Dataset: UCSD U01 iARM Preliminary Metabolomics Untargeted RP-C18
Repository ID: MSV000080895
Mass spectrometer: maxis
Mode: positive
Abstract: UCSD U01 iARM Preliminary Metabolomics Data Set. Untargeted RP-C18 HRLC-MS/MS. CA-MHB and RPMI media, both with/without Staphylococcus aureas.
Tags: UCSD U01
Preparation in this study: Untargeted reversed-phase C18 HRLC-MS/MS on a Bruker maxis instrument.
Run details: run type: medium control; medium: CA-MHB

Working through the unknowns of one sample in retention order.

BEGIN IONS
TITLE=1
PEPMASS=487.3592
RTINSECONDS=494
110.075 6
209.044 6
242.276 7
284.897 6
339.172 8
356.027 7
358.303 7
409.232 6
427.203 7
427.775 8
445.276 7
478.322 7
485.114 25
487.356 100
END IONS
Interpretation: Best ion formula, uncertain: C25H52NaO7+. This ion alone may not settle the call.

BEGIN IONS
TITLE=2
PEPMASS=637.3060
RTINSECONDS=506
147.118 13 C11H15+
239.047 6
295.108 3
337.024 49
338.027 5
393.086 48 C15H23O8P2+
394.089 7
469.117 8 C21H27O8P2+
525.180 42 C25H35O8P2+
526.183 11
581.242 100 C29H43O8P2+ (C4H8 lost)
582.245 32
583.246 6
637.305 28 precursor
END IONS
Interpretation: Best ion formula, uncertain: C33H51O8P2+. Confidence 0.58.

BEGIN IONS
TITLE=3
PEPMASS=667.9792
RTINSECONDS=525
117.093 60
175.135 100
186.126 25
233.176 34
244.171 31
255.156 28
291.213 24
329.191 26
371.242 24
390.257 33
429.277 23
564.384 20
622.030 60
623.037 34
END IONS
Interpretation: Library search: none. No confident formula. By mass alone: 117.093 C6H13O2+.

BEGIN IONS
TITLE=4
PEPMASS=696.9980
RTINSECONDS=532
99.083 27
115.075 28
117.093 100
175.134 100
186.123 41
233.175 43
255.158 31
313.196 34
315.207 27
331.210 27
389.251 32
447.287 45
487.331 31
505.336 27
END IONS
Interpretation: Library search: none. No confident formula. By mass alone: 117.093 C6H13O2+, 99.083 C6H11O+.

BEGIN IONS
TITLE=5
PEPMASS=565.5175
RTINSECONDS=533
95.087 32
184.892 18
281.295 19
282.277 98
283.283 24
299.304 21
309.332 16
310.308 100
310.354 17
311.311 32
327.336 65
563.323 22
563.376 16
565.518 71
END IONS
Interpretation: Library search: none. No confident formula. By mass alone: 95.087 C7H11+.

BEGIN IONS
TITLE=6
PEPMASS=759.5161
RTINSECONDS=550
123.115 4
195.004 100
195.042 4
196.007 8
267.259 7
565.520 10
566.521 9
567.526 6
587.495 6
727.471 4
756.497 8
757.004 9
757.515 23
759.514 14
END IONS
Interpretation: Ion C39H77NaO10P+, likely [M+Na]+ of C39H77O10P; structure open. Likely class: Glycerophospholipids. Confidence 0.75.

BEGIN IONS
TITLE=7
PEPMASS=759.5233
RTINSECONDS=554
195.006 100
196.008 6
233.179 4
293.192 4
401.222 4
565.526 13 C36H69O4+
587.510 10
727.493 4
756.152 4
756.496 5
757.007 4
757.047 6
757.528 9
759.526 18 precursor
END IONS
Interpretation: Best ion formula, uncertain: C39H77NaO10P+.

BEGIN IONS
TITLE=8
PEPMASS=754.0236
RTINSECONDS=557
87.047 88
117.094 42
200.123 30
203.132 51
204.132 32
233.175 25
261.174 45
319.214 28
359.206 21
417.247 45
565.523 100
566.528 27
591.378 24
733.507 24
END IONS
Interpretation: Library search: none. No confident formula.

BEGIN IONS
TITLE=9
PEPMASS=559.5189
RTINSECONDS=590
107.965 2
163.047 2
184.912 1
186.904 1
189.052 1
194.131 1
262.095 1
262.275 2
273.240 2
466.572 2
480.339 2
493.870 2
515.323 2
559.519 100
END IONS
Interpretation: Ion formula C34H68N2NaO2+; adduct and structure open. This ion alone may not settle the call.

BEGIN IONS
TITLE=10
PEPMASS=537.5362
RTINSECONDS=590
281.297 18 C18H37N2+
282.280 100 C18H36NO+
283.285 11
299.305 20 C18H39N2O+
300.310 4
310.311 2
END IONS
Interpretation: [M+H]+ of C34H68N2O2; a weak lead is N-[2-(hexadecanoylamino)ethyl]hexadecanamide, CCCCCCCCCCCCCCCC(=O)NCCNC(=O)CCCCCCCCCCCCCCC or something close to it. Likely class: Fatty Acyls. Confidence 0.66.
Possible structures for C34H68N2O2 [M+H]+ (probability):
- N-[2-(hexadecanoylamino)ethyl]hexadecanamide, CCCCCCCCCCCCCCCC(=O)NCCNC(=O)CCCCCCCCCCCCCCC, p=0.66
- none of these, p=0.34
